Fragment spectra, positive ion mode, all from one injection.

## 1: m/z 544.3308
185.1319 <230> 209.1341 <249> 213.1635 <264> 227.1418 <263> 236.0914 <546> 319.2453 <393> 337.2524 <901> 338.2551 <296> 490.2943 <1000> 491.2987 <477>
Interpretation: Losses from the precursor: 3 H2O to 490.2943. Elutes at 5.1 min.

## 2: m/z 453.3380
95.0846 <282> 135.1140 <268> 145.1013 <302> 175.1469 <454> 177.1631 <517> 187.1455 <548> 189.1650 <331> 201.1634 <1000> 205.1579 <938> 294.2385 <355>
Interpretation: Low-mass fragments fit 145.1013 C11H13+. Elutes at 5.7 min.

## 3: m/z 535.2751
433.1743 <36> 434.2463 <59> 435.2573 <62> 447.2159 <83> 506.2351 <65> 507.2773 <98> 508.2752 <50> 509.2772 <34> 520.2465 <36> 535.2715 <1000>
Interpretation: Tentative composition C33H35N4O3+. Elutes at 11.9 min.

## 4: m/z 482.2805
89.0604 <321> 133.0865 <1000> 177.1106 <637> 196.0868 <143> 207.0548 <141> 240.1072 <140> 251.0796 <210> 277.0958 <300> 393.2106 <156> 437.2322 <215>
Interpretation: Low-mass fragments fit 133.0865 C6H13O3+, 89.0604 C4H9O2+. Often a marker: 133.0865 (polyethylene glycol unit), 89.0604 (polyethylene glycol unit); isomers are possible. Elutes at 3.1 min.

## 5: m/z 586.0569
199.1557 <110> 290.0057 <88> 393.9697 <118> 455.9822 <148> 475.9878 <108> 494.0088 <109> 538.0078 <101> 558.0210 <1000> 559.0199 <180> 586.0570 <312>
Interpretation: Losses from the precursor: C2H4 to 558.0210. Elutes at 14.8 min.

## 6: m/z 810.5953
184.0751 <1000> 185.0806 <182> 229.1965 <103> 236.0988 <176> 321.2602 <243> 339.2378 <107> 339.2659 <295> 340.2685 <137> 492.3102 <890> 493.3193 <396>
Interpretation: Unknown. Elutes at 14.9 min.

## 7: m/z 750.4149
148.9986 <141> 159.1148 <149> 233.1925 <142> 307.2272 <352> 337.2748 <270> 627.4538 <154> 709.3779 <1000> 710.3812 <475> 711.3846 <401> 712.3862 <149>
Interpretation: Not annotated. Elutes at 14.5 min.

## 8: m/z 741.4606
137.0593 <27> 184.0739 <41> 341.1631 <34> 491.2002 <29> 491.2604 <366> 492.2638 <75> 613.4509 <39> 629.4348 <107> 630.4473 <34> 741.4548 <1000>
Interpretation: Unknown. Elutes at 12.8 min.

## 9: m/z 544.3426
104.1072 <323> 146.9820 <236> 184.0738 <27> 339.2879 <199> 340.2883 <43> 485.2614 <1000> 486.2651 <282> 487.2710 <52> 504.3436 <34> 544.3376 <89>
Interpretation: Composition C26H52NNaO7P+; not identified further. Elutes at 7.4 min.

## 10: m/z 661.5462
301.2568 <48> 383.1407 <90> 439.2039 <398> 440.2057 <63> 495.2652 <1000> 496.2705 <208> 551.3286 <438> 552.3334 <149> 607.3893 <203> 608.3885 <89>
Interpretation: Tentative composition C39H74NaO6+. Some main peaks are unassigned, so the spectrum may be mixed. Elutes at 15.7 min.

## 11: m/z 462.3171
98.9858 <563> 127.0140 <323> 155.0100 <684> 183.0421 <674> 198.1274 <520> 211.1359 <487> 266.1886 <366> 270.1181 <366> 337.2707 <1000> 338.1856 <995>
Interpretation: C29H40N3O2+; most likely C29H39N3O2 as [M+H]+. No structure assigned. Elutes at 8.0 min.

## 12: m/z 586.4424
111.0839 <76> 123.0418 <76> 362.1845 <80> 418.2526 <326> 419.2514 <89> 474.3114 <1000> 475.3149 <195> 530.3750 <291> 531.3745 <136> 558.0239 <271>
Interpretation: Tentative composition C38H56N3O2+. Elutes at 16.7 min.
Peak assignments: 474.3114 C30H40N3O2+; 530.3750 C34H48N3O2+

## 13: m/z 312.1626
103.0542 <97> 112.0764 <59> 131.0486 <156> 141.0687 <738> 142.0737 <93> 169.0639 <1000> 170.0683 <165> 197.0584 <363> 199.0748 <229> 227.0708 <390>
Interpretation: Low-mass fragments fit 112.0764 C6H10NO+, 103.0542 C8H7+. Elutes at 6.1 min.

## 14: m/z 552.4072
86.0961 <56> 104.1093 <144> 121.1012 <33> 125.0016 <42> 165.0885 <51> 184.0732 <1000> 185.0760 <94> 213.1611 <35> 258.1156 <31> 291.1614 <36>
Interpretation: Tentatively the lipid LPC 20:0 or its isomer PC O-20:0 (C28H58NO7P, [M+H]+). Elutes at 10.1 min.
Peak assignments: 86.0961 C5H12N+; 184.0732 C5H15NO4P+

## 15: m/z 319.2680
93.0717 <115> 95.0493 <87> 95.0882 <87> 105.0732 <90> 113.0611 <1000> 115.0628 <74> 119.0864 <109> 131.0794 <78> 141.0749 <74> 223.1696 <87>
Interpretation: Low-mass fragments fit 119.0864 C9H11+, 95.0493 C6H7O+. Elutes at 16.4 min.

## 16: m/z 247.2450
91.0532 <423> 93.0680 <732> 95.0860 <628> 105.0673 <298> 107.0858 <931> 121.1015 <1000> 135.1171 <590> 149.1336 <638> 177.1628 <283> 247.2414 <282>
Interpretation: Composition C18H31+; not identified further. A better scan would help confirm this. Elutes at 8.6 min.
Peak assignments: 95.0860 C7H11+; 107.0858 C8H11+; 121.1015 C9H13+; 135.1171 C10H15+; 149.1336 C11H17+; 247.2414 C18H31+ (precursor)

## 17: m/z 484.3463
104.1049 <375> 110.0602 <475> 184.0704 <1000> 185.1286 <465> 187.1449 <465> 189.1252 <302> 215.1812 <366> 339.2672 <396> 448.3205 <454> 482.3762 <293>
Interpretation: Losses from the precursor: 2 H2O to 448.3205. Low-mass fragments fit 110.0602 C6H8NO+. Elutes at 7.5 min.

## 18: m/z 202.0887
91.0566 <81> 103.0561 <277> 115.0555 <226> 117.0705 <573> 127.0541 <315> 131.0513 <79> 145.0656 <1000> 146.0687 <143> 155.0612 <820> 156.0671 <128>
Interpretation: Tentative composition C12H12NO2+. This ion alone may not settle the call. Elutes at 3.7 min.
Peak assignments: 117.0705 C9H9+; 127.0541 C10H7+; 145.0656 C10H9O+

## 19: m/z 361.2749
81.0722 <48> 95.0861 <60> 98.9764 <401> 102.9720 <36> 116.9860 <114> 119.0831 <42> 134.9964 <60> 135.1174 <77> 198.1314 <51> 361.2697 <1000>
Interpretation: Low-mass fragments fit 135.1174 C10H15+, 95.0861 C7H11+. Elutes at 9.5 min.

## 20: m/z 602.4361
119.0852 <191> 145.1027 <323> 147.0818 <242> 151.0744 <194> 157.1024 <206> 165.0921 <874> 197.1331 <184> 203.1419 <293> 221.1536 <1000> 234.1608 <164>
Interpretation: Low-mass fragments fit 165.0921 C10H13O2+, 119.0852 C9H11+. Elutes at 12.4 min.

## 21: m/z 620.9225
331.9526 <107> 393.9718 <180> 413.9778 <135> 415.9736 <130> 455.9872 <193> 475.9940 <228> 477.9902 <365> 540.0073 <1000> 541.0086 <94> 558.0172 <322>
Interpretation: Reads as inorganic or metal-containing ion. Elutes at 13.2 min.

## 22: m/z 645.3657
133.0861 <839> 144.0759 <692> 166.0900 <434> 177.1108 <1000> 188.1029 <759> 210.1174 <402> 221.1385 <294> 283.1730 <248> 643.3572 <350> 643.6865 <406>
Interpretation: Low-mass fragments fit 133.0861 C6H13O3+. Often a marker: 133.0861 (polyethylene glycol unit); isomers are possible. Elutes at 3.4 min.

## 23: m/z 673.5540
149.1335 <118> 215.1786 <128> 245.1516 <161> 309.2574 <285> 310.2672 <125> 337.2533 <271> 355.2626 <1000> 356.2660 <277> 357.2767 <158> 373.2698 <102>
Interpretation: Low-mass fragments fit 149.1335 C11H17+. Elutes at 14.6 min.

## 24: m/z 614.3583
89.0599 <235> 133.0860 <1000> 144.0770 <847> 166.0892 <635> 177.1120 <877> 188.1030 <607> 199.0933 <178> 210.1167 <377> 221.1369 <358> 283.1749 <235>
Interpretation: Low-mass fragments fit 144.0770 C5H10N3O2+, 89.0599 C4H9O2+. Often a marker: 89.0599 (polyethylene glycol unit); isomers are possible. Elutes at 3.4 min.

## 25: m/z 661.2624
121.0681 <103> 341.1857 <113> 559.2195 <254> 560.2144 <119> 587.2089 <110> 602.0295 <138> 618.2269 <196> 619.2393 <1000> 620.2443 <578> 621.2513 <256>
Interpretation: No annotation. Elutes at 4.7 min.

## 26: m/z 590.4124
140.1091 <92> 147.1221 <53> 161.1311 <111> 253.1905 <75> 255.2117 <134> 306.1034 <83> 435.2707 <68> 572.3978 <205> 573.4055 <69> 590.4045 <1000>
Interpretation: Tentative composition C34H56NO7+. A better scan would help confirm this. Elutes at 2.4 min.

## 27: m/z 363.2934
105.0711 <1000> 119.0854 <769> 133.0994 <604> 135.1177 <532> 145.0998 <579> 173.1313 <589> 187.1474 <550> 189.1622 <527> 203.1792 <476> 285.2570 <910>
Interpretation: Low-mass fragments fit 135.1177 C10H15+, 119.0854 C9H11+. Elutes at 10.0 min.

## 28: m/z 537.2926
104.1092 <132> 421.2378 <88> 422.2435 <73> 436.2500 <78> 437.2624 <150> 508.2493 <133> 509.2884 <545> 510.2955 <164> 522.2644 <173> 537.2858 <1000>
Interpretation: Not annotated. Elutes at 10.6 min.

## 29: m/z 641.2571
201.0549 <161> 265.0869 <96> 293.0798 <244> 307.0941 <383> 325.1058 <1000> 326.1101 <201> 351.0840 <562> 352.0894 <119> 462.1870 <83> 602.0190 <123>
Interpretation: C36H37N2O9+; most likely C36H36N2O9 as [M+H]+. No structure assigned. Elutes at 3.4 min.

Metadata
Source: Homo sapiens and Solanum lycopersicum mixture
MS platform: maXis
Preparation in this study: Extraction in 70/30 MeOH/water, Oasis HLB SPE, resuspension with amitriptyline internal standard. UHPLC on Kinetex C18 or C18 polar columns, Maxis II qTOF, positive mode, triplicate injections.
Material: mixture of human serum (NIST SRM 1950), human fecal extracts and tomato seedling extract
Serum percent: 0
Extract: 70/30 methanol/water, SPE Oasis HLB
Study: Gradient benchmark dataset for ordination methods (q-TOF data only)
